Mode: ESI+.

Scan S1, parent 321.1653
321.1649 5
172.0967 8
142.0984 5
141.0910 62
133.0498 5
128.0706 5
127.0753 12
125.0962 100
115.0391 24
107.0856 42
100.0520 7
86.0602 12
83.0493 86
Likely formula C13H21NO7 ([M+NH4]+, ion C13H25N2O7+). Another ion of the same compound would help confirm this. It comes off at 183 s.
Annotated peaks: m/z 83.0493 C5H7O+; m/z 86.0602 C4H8NO+; m/z 107.0856 C8H11+; m/z 115.0391 C5H7O3+; m/z 125.0962 C8H13O+; m/z 127.0753 C7H11O2+; m/z 128.0706 C6H10NO2+; m/z 133.0498 C5H9O4+; m/z 141.0910 C8H13O2+; m/z 172.0967 C8H14NO3+; m/z 321.1649 C13H25N2O7+ (precursor)

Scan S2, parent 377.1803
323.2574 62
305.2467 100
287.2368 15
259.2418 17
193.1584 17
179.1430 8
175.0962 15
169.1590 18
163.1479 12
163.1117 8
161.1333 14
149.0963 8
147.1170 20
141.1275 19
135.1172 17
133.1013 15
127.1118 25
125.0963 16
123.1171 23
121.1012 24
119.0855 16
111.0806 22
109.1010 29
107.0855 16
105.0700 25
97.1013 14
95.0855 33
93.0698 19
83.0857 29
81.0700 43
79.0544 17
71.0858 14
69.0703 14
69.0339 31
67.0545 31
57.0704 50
Likely formula C17H28O9 ([M+H]+, ion C17H29O9+). A better scan would help confirm this. It comes off at 187 s.
Structure candidates for C17H28O9 [M+H]+, most likely first: 0.12 COC(=O)CC(C)OC(=O)CC(C)OC(=O)CC(C)OC(=O)CC(C)O (in silico); 0.03 COC(C)CC(=O)OC(C)CC(=O)OC(C)CC(=O)OC(C)CC(=O)O (in silico); 0.85 none of these
Annotated peaks: m/z 57.0704 C4H9+; m/z 67.0545 C5H7+; m/z 69.0339 C4H5O+; m/z 69.0703 C5H9+; m/z 71.0858 C5H11+; m/z 79.0544 C6H7+; m/z 81.0700 C6H9+; m/z 83.0857 C6H11+; m/z 93.0698 C7H9+; m/z 95.0855 C7H11+; m/z 97.1013 C7H13+; m/z 105.0700 C8H9+; m/z 107.0855 C8H11+; m/z 109.1010 C8H13+; m/z 111.0806 C7H11O+; m/z 119.0855 C9H11+; m/z 121.1012 C9H13+; m/z 123.1171 C9H15+; m/z 125.0963 C8H13O+; m/z 127.1118 C8H15O+; m/z 133.1013 C10H13+; m/z 135.1172 C10H15+; m/z 141.1275 C9H17O+; m/z 147.1170 C11H15+; m/z 149.0963 C10H13O+; m/z 161.1333 C12H17+; m/z 163.1117 C11H15O+; m/z 163.1479 C12H19+; m/z 169.1590 C11H21O+; m/z 175.0962 C8H15O4+; m/z 179.1430 C12H19O+; m/z 193.1584 C13H21O+

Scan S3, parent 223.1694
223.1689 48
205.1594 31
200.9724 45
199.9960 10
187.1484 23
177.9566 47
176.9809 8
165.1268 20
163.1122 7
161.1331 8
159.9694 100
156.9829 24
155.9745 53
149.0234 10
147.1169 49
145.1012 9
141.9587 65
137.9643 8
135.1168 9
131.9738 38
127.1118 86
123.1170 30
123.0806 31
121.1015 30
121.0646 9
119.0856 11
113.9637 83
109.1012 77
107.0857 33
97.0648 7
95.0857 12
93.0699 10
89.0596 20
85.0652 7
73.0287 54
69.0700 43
Likely formula C14H22O2 ([M+H]+, ion C14H23O2+). It comes off at 187 s.
Annotated peaks: m/z 69.0700 C5H9+; m/z 73.0287 C3H5O2+; m/z 85.0652 C5H9O+; m/z 93.0699 C7H9+; m/z 95.0857 C7H11+; m/z 97.0648 C6H9O+; m/z 107.0857 C8H11+; m/z 109.1012 C8H13+; m/z 119.0856 C9H11+; m/z 121.0646 C8H9O+; m/z 121.1015 C9H13+; m/z 123.0806 C8H11O+; m/z 123.1170 C9H15+; m/z 127.1118 C8H15O+; m/z 135.1168 C10H15+; m/z 145.1012 C11H13+; m/z 147.1169 C11H15+; m/z 161.1331 C12H17+; m/z 163.1122 C11H15O+; m/z 165.1268 C11H17O+; m/z 187.1484 C14H19+; m/z 205.1594 C14H21O+; m/z 223.1689 C14H23O2+ (precursor)

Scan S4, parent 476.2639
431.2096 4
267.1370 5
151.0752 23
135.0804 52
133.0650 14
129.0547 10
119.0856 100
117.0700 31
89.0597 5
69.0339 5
Tentative composition C26H38NO7+. It comes off at 189 s.
Annotated peaks: m/z 69.0339 C4H5O+; m/z 117.0700 C9H9+; m/z 119.0856 C9H11+; m/z 129.0547 C6H9O3+; m/z 133.0650 C9H9O+; m/z 135.0804 C9H11O+; m/z 151.0752 C9H11O2+; m/z 267.1370 C18H19O2+

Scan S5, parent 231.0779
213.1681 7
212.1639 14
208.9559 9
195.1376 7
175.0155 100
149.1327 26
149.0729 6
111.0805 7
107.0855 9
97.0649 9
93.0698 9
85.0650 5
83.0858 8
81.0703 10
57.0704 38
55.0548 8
Likely formula C10H15O4P ([M+H]+, ion C10H16O4P+). A better scan would help confirm this. It comes off at 190 s.
Annotated peaks: m/z 55.0548 C4H7+; m/z 57.0704 C4H9+; m/z 81.0703 C6H9+; m/z 83.0858 C6H11+; m/z 85.0650 C5H9O+; m/z 93.0698 C7H9+; m/z 97.0649 C6H9O+; m/z 107.0855 C8H11+; m/z 111.0805 C7H11O+; m/z 175.0155 C6H8O4P+

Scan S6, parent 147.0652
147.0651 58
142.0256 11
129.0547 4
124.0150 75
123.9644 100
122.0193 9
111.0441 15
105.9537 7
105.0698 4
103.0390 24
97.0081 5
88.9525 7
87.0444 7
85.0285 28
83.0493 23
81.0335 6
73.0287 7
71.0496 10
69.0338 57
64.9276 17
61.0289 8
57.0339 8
Composition C6H11O4+; not identified further. It comes off at 190 s.

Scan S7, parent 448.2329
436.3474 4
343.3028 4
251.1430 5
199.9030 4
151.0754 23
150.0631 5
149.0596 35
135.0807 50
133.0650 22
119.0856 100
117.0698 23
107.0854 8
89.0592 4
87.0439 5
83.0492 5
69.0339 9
Tentative composition C24H34NO7+. It comes off at 191 s.
Annotated peaks: m/z 69.0339 C4H5O+; m/z 83.0492 C5H7O+; m/z 87.0439 C4H7O2+; m/z 107.0854 C8H11+; m/z 117.0698 C9H9+; m/z 119.0856 C9H11+; m/z 133.0650 C9H9O+; m/z 135.0807 C9H11O+; m/z 149.0596 C9H9O2+; m/z 151.0754 C9H11O2+; m/z 251.1430 C18H19O+

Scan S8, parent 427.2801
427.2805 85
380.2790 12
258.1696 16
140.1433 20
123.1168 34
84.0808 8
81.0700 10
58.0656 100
Likely formula C22H38N2O6 ([M+H]+, ion C22H39N2O6+). It comes off at 191 s.
Annotated peaks: m/z 58.0656 C3H8N+; m/z 81.0700 C6H9+; m/z 84.0808 C5H10N+; m/z 123.1168 C9H15+; m/z 140.1433 C9H18N+; m/z 258.1696 C13H24NO4+; m/z 427.2805 C22H39N2O6+ (precursor)

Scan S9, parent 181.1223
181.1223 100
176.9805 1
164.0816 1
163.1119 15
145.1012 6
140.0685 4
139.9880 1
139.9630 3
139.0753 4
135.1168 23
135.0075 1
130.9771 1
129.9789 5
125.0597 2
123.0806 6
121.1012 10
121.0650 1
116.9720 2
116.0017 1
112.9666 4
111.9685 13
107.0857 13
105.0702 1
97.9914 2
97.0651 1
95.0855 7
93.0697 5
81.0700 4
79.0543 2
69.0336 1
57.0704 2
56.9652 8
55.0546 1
Likely Dihydroactinidiolide, CC1(C)CCCC2(C)OC(=O)C=C12 (C11H16O2, [M+H]+). Likely class: Benzofurans. It comes off at 192 s.
Structure candidates for C11H16O2 [M+H]+, most likely first: 0.79 Dihydroactinidiolide, CC1(C)CCCC2(C)OC(=O)C=C12; 0.21 none of these
Annotated peaks: m/z 55.0546 C4H7+; m/z 57.0704 C4H9+; m/z 69.0336 C4H5O+; m/z 79.0543 C6H7+; m/z 81.0700 C6H9+; m/z 93.0697 C7H9+; m/z 95.0855 C7H11+; m/z 97.0651 C6H9O+; m/z 105.0702 C8H9+; m/z 107.0857 C8H11+; m/z 121.0650 C8H9O+; m/z 121.1012 C9H13+; m/z 123.0806 C8H11O+; m/z 125.0597 C7H9O2+; m/z 135.1168 C10H15+; m/z 139.0753 C8H11O2+; m/z 145.1012 C11H13+; m/z 163.1119 C11H15O+; m/z 181.1223 C11H17O2+ (precursor)

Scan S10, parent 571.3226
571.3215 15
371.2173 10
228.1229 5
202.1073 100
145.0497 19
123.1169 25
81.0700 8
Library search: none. No formula scored well. By mass alone: 123.1169 C9H15+, 81.0700 C6H9+. It comes off at 192 s.

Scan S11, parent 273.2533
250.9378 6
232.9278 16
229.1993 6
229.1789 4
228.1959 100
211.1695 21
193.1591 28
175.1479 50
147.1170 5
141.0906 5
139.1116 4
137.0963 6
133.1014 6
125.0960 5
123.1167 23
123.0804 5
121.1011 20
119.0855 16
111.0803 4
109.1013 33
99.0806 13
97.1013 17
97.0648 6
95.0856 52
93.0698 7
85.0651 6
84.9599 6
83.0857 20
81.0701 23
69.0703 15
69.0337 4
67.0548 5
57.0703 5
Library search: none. Candidate ion formulas, none certain: C15H33N2O2+ (77% of fragment height). Mass differences fit C2H7N to 228.1959. By mass alone: 123.1167 C9H15+, 97.1013 C7H13+, 85.0651 C5H9O+, 83.0857 C6H11+, 69.0703 C5H9+. It comes off at 193 s.

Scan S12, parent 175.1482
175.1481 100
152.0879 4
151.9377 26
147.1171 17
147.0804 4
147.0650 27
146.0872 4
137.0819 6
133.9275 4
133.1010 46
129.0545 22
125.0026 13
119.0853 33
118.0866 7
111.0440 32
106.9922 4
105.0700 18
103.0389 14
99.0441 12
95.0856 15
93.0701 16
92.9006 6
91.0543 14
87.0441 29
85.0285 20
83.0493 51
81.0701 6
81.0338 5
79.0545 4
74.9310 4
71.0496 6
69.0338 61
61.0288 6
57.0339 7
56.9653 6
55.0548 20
Tentative composition C13H19+. May be an in-source fragment. Some main peaks are unassigned, so the spectrum may be mixed. It comes off at 196 s.

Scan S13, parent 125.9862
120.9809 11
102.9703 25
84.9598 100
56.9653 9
Probably not a sample metabolite as such: calcium adduct ion, CaC3H4NO2+. It comes off at 197 s.

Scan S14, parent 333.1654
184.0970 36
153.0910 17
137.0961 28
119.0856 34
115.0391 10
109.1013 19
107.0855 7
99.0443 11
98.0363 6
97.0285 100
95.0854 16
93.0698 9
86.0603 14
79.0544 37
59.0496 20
Tentative composition C17H26NaO5+. Another ion of the same compound would help confirm this. It comes off at 197 s.
Annotated peaks: m/z 59.0496 C3H7O+; m/z 79.0544 C6H7+; m/z 93.0698 C7H9+; m/z 95.0854 C7H11+; m/z 97.0285 C5H5O2+; m/z 99.0443 C5H7O2+; m/z 107.0855 C8H11+; m/z 109.1013 C8H13+; m/z 115.0391 C5H7O3+; m/z 119.0856 C9H11+; m/z 137.0961 C9H13O+; m/z 153.0910 C9H13O2+

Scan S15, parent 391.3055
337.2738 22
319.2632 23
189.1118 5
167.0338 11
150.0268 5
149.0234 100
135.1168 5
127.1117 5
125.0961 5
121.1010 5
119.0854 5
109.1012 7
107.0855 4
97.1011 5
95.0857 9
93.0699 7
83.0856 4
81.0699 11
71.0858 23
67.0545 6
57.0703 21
Likely formula C21H42O6 ([M+H]+, ion C21H43O6+). It comes off at 197 s.

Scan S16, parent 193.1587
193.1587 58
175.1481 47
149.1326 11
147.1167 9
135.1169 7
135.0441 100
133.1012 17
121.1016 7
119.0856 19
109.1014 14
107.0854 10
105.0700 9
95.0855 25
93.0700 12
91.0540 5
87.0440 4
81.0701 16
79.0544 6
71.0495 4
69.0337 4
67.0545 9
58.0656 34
Composition C13H21O+; not identified further. May be an in-source fragment. It comes off at 198 s.
Annotated peaks: m/z 67.0545 C5H7+; m/z 69.0337 C4H5O+; m/z 71.0495 C4H7O+; m/z 79.0544 C6H7+; m/z 81.0701 C6H9+; m/z 91.0540 C7H7+; m/z 93.0700 C7H9+; m/z 95.0855 C7H11+; m/z 105.0700 C8H9+; m/z 107.0854 C8H11+; m/z 109.1014 C8H13+; m/z 119.0856 C9H11+; m/z 121.1016 C9H13+; m/z 133.1012 C10H13+; m/z 135.1169 C10H15+; m/z 147.1167 C11H15+; m/z 149.1326 C11H17+; m/z 175.1481 C13H19+; m/z 193.1587 C13H21O+ (precursor)

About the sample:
Source given for the study: environmental samples
Acquired on: Q Exactive
Preparation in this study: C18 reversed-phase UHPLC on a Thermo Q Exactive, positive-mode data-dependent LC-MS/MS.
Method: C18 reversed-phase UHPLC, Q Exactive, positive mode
Project: EMP 500 Metabolomics
